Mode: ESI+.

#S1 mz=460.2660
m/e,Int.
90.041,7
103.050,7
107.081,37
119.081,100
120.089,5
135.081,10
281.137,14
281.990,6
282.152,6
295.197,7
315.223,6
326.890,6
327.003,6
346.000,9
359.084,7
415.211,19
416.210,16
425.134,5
Tentatively N=C(N)c1ccc(OCCCC2CCN(CCCOc3ccc(C(=N)N)cc3)CC2)cc1 or a related isomer (C25H35N5O2, [M+Na]+). Confidence 0.64. Elutes at 765 s.
Peak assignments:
m/z 415.211 C23H28N4NaO2+ (C2H7N lost)
m/z 135.081 C9H11O+
m/z 119.081 C4H11N2O2+
m/z 107.081 C3H11N2O2+
Candidates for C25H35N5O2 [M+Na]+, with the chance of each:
N=C(N)c1ccc(OCCCC2CCN(CCCOc3ccc(C(=N)N)cc3)CC2)cc1 43%
other 57%

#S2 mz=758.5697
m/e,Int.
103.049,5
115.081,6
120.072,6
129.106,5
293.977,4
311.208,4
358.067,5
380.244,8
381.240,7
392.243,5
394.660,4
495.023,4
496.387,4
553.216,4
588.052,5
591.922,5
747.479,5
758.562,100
Best ion formula, uncertain: C42H81NO8P+. A better scan would help confirm this. Elutes at 798 s.

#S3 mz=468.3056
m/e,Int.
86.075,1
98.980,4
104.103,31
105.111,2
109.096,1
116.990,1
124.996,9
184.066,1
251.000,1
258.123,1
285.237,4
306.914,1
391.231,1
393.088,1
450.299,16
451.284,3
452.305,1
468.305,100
Composition C22H47NO7P+; not identified further. A better scan would help confirm this. Elutes at 808 s.

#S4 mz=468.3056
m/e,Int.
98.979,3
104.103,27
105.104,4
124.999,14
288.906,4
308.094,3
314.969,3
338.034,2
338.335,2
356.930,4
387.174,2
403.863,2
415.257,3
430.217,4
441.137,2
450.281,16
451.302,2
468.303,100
Best ion formula, uncertain: C22H47NO7P+. Elutes at 815 s.

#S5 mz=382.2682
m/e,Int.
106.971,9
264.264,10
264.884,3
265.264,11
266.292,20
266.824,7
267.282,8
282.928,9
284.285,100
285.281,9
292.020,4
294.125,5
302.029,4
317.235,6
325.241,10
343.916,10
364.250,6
Composition C18H41NO5P+; not identified further. A better scan would help confirm this. Elutes at 820 s.

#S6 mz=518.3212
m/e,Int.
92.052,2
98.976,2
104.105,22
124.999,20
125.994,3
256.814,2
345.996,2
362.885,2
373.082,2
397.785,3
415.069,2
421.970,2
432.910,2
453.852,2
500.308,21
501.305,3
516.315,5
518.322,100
Best ion formula, uncertain: C26H49NO7P+. Class: Glycerophospholipids. Confidence 0.57. Elutes at 824 s.
Peak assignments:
m/z 500.308 C26H47NO6P+ (H2O lost)
m/z 125.994 CH5NO4P+
m/z 124.999 C2H6O4P+

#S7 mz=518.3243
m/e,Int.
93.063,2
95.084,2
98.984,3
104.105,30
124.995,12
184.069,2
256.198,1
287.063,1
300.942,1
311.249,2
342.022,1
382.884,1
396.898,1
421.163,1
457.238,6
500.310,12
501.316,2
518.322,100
Tentatively the lipid LPC 18:3 (C26H48NO7P, [M+H]+). Confidence 0.57. Elutes at 826 s.
Peak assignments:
m/z 518.322 C26H49NO7P+ (precursor)
m/z 500.310 C26H47NO6P+ (H2O lost)
m/z 104.105 C5H14NO+
m/z 98.984 H4O4P+
m/z 95.084 C7H11+

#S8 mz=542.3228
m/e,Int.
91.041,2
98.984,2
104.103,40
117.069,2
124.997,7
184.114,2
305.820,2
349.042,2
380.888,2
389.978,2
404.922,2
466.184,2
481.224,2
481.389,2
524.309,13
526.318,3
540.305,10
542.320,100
Best ion formula, uncertain: C28H49NO7P+. Elutes at 832 s.

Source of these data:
Organism or sample type: Homo sapiens
Mass spectrometer: micrOTOF-Q II
Study design: Hospitalized patients with moderate or severe COVID-19 were enrolled in a randomized trial of chloroquine plus placebo versus chloroquine plus colchicine. Blood samples were profiled by LC-MS metabolomics to describe the clinical profile and systemic inflammation.
Clinical group: COVID-19 (SARS-CoV-2), hospitalized
Method: reverse phase C18, ESI positive, micrOTOF-Q II
Extract: acetonitrile-methanol (1:1)
Material: blood
Title: Randomized clinical trial for the treatment of moderate to severe cases of the disease caused by the new coronavirus-2019 with chloroquine and placebo versus chloroquine and colchicine
